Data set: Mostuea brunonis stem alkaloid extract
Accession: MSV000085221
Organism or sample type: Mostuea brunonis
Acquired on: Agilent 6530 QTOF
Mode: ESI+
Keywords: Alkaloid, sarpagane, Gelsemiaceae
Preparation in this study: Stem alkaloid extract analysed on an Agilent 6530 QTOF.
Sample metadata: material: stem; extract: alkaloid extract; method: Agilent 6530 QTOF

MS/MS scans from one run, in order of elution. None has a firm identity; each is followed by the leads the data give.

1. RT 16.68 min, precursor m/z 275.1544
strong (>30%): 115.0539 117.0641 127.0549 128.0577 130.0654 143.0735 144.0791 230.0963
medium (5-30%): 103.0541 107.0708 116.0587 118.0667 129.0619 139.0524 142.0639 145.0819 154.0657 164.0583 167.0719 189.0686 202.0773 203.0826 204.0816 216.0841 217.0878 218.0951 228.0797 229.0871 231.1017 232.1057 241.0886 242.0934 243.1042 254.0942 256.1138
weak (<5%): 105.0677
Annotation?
Likely Descarbomethoxydihydrogambirtannine, C1=CC2=C(C=C3c4[nH]c5ccccc5c4CCN3C2)CC1 or a close isomer (C19H18N2, [M+H]+).

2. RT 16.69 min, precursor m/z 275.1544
strong (>30%): 115.0542 [C9H7+] 117.0604 143.0731 [C10H9N+•] 202.0778 [C16H10+•]
medium (5-30%): 102.0452 [C8H6+•] 103.0546 [C8H7+] 116.0594 126.0462 127.0528 [C10H7+] 128.0561 130.0659 139.0531 [C11H7+] 142.0640 [C10H8N+] 144.0787 151.0533 [C12H7+] 152.0603 167.0709 176.0620 177.0667 189.0692 [C15H9+] 200.0629 201.0686 [C16H9+] 203.0811 204.0848 214.0676 215.0816 216.0806 [C16H10N+] 217.0878 228.0811 229.0870 [C17H11N+•] 230.0973 240.0850 241.0922
weak (<5%): 163.0529 [C13H7+] 166.0594 190.0732
Annotation?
Likely Descarbomethoxydihydrogambirtannine, C1=CC2=C(C=C3c4[nH]c5ccccc5c4CCN3C2)CC1 or a close isomer (C19H18N2, [M+H]+).
Possible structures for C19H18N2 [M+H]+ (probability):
0.37 Descarbomethoxydihydrogambirtannine, C1=CC2=C(C=C3c4[nH]c5ccccc5c4CCN3C2)CC1
0.63 not listed

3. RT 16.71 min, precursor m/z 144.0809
strong (>30%): 115.0535 [C9H7+] 117.0602
medium (5-30%): 116.0584 126.0402 127.0537 [C10H7+] 128.0467 142.0646 144.0825
weak (<5%): 101.0373 103.0515 115.1506 118.0559 118.0980 118.9428
Best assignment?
Composition C10H10N+; not identified further. This scan alone may not settle the call.

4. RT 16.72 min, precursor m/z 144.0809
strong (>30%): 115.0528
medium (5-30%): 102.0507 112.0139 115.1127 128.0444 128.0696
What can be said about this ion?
Ion formula probably C10H10N+.

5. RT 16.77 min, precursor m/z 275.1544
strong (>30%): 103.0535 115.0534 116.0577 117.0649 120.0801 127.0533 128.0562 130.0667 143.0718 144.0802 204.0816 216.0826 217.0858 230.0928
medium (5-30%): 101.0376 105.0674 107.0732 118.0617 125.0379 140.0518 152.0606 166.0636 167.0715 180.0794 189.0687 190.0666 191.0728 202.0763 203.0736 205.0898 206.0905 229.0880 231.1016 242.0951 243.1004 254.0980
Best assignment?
Composition C19H19N2+; not identified further. This scan alone may not settle the call.

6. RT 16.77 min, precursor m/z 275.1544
strong (>30%): 115.0543 [C9H7+] 127.0530 [C10H7+] 128.0569 202.0761 [C16H10+•] 203.0736 204.0803 [C15H10N+]
medium (5-30%): 102.0439 103.0502 104.0487 [C7H6N+] 116.0601 117.0581 118.0612 130.0648 [C9H8N+] 131.0722 139.0568 140.0491 [C10H6N+] 142.0642 [C10H8N+] 143.0742 144.0804 [C10H10N+] 150.0460 151.0550 152.0600 165.0703 [C13H9+] 166.0639 [C12H8N+] 176.0604 [C14H8+•] 179.0700 180.0857 189.0686 [C15H9+] 190.0611 191.0807 205.0833 214.0670 215.0713 [C16H9N+•] 216.0765 217.0837 230.0988
Identity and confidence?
Likely Descarbomethoxydihydrogambirtannine, C1=CC2=C(C=C3c4[nH]c5ccccc5c4CCN3C2)CC1 or a close isomer (C19H18N2, [M+H]+).
Possible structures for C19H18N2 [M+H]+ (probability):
0.36 Descarbomethoxydihydrogambirtannine, C1=CC2=C(C=C3c4[nH]c5ccccc5c4CCN3C2)CC1
0.64 not listed

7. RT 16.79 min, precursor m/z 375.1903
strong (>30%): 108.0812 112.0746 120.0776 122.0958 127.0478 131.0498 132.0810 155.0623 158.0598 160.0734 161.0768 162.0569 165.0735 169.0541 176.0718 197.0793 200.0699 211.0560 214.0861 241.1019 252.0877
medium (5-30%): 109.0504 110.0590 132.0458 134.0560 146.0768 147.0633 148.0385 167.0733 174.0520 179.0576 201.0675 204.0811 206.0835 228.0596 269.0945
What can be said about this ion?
Low-mass fragments fit 122.0958 C8H12N+, 109.0504 C4H5N4+.

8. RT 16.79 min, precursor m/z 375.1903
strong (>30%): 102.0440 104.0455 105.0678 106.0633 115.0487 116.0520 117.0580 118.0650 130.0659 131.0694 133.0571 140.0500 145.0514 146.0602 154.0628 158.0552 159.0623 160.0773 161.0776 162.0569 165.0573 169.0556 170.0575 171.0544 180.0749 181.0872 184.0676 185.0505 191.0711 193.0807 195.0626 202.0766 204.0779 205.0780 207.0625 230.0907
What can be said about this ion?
Low-mass fragments fit 131.0694 C6H11O3+, 118.0650 C8H8N+.
